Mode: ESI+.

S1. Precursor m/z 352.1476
70.0653 7 C4H8N+
72.0810 8 C4H10N+
84.0444 4 C4H6NO+
84.0807 3
86.0965 9 C5H12N+
89.0596 3
116.0706 20 C5H10NO2+
120.0808 34 C8H10N+
121.0839 3
123.0916 36 C7H11N2+
128.0318 80 C3H7NNaO3+
136.0759 19 C8H10NO+
143.1176 3
149.1074 7 C9H13N2+
166.1339 71 C9H16N3+
187.0716 6 C7H11N2O4+
189.0066 3
193.0171 8
207.0175 3
211.0275 6
219.1105 24 C10H16N2NaO2+
221.1282 4 C12H17N2O2+
235.1446 8 C13H19N2O2+
236.1488 4
239.0221 4
247.1051 35 C11H16N2NaO3+
249.1232 12 C13H17N2O3+
257.0328 5
265.1160 7 C11H18N2NaO4+ loss of C3H5NO2
267.1335 11 C13H19N2O4+ loss of CH4NNaO2
268.1373 3
277.1186 3 C14H17N2O4+ loss of H6NNaO2
281.0340 8
307.1068 5
334.1371 16 C14H21N3NaO5+ loss of H2O
352.1480 100 C14H23N3NaO6+ precursor
ID: Ion formula probably C14H23N3NaO6+. Estimated probability 0.78. RT = 38 s.
Candidates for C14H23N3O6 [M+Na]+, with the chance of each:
Valclavam, CC(C)C(N)C(=O)NC(C(=O)O)C(O)CC1CN2C(=O)CC2O1 (0.19)
CC(C)CC1NC(=O)C(CCC(=O)NC(CO)C(=O)O)NC1=O (in silico) (0.03)
something else (0.78)

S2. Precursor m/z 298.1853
56.9652 7
59.0496 7 C3H7O+
60.0812 7
70.0654 18
72.0811 21
84.0444 14
84.0810 13
84.9598 61
86.0965 28
87.0441 42 C4H7O2+
89.0597 70 C4H9O2+
102.9702 10
103.0389 100 C4H7O3+
103.0756 7 C5H11O2+
116.0706 19
120.0807 50
121.0855 19
129.1020 9
131.0704 24 C6H11O3+
133.0858 39
136.0618 31
147.0649 9 C6H11O4+
156.0268 17
183.1128 11
191.1179 12
193.1086 12
207.1231 25 C9H19O5+ loss of C3H9NO2
234.1121 18
235.1179 26 C10H19O6+ loss of C2H9NO
239.1140 24
253.1279 44 C10H21O7+ loss of C2H7N
256.0235 10
262.1074 10
271.0347 35
280.1182 12
289.0447 34
ID: Composition C12H28NO7+; not identified further. This scan alone may not settle the call. Estimated probability 0.92. RT = 39 s

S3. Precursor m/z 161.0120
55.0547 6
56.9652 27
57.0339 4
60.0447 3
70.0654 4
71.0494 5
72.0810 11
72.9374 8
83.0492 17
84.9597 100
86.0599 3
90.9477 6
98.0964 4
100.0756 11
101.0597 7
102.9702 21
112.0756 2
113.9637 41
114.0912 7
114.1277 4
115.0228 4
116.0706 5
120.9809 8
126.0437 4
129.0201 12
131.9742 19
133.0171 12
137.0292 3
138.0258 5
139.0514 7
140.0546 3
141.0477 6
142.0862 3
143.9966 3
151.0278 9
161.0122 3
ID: Likely calcium adduct ion: CaC4H9O4+. This scan alone may not settle the call. Estimated probability 0.71. RT = 39 s

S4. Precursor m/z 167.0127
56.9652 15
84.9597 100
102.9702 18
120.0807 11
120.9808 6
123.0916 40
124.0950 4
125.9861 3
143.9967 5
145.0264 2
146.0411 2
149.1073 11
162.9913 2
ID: Likely inorganic or metal-containing ion. Estimated probability 0.80. RT = 40 s

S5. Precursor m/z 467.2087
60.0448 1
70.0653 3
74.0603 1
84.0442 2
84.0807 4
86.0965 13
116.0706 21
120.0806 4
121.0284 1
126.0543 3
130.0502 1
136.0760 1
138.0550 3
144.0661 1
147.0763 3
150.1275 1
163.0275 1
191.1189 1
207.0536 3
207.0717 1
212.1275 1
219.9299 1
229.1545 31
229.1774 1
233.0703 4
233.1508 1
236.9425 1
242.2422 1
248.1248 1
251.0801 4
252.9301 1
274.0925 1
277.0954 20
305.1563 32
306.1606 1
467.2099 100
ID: Neutral losses: C6H10O5 to 305.1563. Small ions: 147.0763 C5H11N2O3+, 138.0550 C7H8NO2+, 120.0806 C8H10N+, 116.0706 C5H10NO2+, 86.0965 C5H12N+, 84.0807 C5H10N+, 70.0653 C4H8N+. Commonly read as 86.0965 (leucine or isoleucine immonium), though other structures fit. Candidate ion formulas, none certain: C16H31N6O10+ (score 0.21, explains 98%). RT = 40 s

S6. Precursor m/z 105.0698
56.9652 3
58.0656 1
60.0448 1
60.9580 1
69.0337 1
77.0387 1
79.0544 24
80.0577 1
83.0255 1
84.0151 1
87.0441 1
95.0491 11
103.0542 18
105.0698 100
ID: Composition C8H9+; not identified further. RT = 41 s

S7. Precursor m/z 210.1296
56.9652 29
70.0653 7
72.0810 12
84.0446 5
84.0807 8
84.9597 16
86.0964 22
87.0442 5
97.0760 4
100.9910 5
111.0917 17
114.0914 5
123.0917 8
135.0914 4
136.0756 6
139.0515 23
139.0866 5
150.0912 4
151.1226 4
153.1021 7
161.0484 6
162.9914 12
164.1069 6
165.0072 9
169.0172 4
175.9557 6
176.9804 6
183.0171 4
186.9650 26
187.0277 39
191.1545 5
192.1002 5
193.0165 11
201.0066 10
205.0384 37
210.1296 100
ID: Small ions: 86.0964 C5H12N+, 84.0807 C5H10N+, 72.0810 C4H10N+, 70.0653 C4H8N+. Commonly read as 86.0964 (leucine or isoleucine immonium), 84.0807 (lysine or pipecolate immonium), 70.0653 (proline immonium), though other structures fit. RT = 42 s

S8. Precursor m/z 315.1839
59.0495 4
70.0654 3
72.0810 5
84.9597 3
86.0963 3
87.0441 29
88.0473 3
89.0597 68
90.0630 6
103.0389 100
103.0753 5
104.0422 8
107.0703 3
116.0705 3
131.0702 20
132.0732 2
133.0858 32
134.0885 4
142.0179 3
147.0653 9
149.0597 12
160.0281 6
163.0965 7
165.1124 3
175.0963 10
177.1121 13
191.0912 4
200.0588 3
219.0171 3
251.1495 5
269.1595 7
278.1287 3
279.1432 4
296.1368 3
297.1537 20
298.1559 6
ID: Small ions: 103.0753 C5H11O2+, 103.0389 C4H7O3+, 89.0597 C4H9O2+, 87.0441 C4H7O2+. Commonly read as 89.0597 (polyethylene glycol unit), though other structures fit. RT = 42 s

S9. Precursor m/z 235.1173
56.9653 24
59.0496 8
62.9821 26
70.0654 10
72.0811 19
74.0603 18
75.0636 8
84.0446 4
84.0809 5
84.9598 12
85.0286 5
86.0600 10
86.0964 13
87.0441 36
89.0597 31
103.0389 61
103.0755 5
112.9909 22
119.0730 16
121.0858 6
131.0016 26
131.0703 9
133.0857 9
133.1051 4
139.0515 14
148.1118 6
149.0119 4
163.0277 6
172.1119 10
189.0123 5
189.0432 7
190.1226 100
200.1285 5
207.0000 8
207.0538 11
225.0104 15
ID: Neutral losses: C6H10O4 to 89.0597. Small ions: 131.0703 C6H11O3+, 121.0858 C5H13O3+, 103.0389 C4H7O3+, 89.0597 C4H9O2+, 87.0441 C4H7O2+, 86.0964 C5H12N+, 86.0600 C4H8NO+, 85.0286 C4H5O2+, 84.0809 C5H10N+, 74.0603 C3H8NO+, 72.0811 C4H10N+, 70.0654 C4H8N+, 59.0496 C3H7O+. Commonly read as 89.0597 (polyethylene glycol unit), though other structures fit. RT = 43 s

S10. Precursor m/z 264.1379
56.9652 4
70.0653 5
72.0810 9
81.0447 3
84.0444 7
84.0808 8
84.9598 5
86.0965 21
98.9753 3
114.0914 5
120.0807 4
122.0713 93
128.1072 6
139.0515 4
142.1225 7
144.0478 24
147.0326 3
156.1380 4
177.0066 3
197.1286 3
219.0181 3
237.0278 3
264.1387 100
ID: Small ions: 128.1072 C7H14NO+, 114.0914 C6H12NO+, 86.0965 C5H12N+, 84.0808 C5H10N+, 84.0444 C4H6NO+, 72.0810 C4H10N+, 70.0653 C4H8N+. Commonly read as 86.0965 (leucine or isoleucine immonium), though other structures fit. RT = 43 s

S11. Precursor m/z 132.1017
56.9652 13
60.0560 8
69.0702 6 C5H9+ loss of CH5NO2
72.0810 21 C4H10N+ loss of C2H4O2
72.9374 6
84.9598 2
86.0965 100 C5H12N+ loss of CH2O2
87.0997 4
90.9477 3
91.0542 2
99.0031 2
106.0175 6
107.0253 3
108.0150 2
110.0122 2
113.9636 4
114.1025 6
115.0228 12
116.0307 3
119.0489 2
120.0148 3
122.0192 4
129.0202 7
132.1017 3 C6H14NO2+ precursor
ID: Likely formula C6H13NO2 ([M+H]+, ion C6H14NO2+). This scan alone may not settle the call. Estimated probability 0.84. RT = 44 s.
Candidates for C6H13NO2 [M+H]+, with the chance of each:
Leucine, CC(C)CC(N)C(=O)O (0.07)
Isoleucine, CCC(C)C(N)C(=O)O (0.03)
something else (0.90)

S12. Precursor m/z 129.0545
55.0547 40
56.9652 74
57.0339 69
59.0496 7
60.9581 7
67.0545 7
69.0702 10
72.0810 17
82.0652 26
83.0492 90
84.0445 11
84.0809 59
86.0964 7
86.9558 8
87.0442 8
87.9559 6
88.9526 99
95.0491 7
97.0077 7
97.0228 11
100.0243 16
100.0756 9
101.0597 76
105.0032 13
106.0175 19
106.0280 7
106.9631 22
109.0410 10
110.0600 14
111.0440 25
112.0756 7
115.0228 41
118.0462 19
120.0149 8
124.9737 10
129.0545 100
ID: Neutral losses: H2O to 111.0440, CO to 101.0597, CH2O2 to 83.0492, C2H2O3 to 55.0547. Small ions: 111.0440 C6H7O2+, 101.0597 C5H9O2+, 95.0491 C6H7O+, 87.0442 C4H7O2+, 84.0445 C4H6NO+, 83.0492 C5H7O+, 69.0702 C5H9+, 67.0545 C5H7+, 59.0496 C3H7O+, 57.0339 C3H5O+, 55.0547 C4H7+. RT = 44 s

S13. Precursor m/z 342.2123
70.0656 9
72.0811 7
84.0809 4
84.9601 3
86.0966 17
87.0441 31 C4H7O2+
89.0597 69 C4H9O2+
103.0390 100 C4H7O3+
103.0755 7 C5H11O2+
103.1231 7
104.0705 18
116.0708 7
129.1024 4
131.0702 23 C6H11O3+
133.0859 39
138.0554 7
140.1073 6
147.0653 15 C6H11O4+
163.0753 7 C10H11O2+
163.0966 10 C7H15O4+
166.0502 4
175.0965 15 C8H15O4+
177.1125 21 C8H17O4+
191.0918 8
196.1814 3
197.0667 10
197.1284 14
251.1493 10 C11H23O6+ loss of C3H9NO2
269.1595 13 C11H25O7+ loss of C3H7NO
279.1429 12 C12H23O7+ loss of C2H9NO
285.0750 3
296.8720 3
297.1538 64 C12H25O8+ loss of C2H7N
314.8809 18
324.1440 8
332.8923 5
ID: Tentatively CCOC(=O)COCCOCCOCCOCCOCCO or a related isomer (C14H28O8, [M+NH4]+). Estimated probability 0.51. RT = 45 s.
Candidates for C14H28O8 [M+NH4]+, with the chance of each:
CCOC(=O)COCCOCCOCCOCCOCCO (0.42)
something else (0.58)

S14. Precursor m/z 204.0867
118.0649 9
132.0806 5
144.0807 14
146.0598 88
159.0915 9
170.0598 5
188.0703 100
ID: Composition C8H14NO5+; not identified further. This scan alone may not settle the call. Some main peaks are unassigned, so the spectrum may be mixed. RT = 45 s

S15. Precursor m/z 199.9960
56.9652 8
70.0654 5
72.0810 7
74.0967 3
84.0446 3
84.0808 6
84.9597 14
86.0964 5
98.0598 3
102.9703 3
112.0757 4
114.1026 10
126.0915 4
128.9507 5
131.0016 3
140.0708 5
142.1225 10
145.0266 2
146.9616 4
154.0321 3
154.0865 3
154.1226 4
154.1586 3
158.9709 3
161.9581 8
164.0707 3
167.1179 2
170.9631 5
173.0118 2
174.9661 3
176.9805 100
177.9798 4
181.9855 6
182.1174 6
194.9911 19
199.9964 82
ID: Likely inorganic or metal-containing ion. Estimated probability 0.80. RT = 45 s

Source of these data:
Species: Homo sapiens
Acquired on: Q Exactive
Study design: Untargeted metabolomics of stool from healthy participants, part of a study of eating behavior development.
Method: C18 RP-UHPLC, Q Exactive, positive mode
Material: stool
Extract: ethanol-water (9:1)
Clinical group: healthy
Data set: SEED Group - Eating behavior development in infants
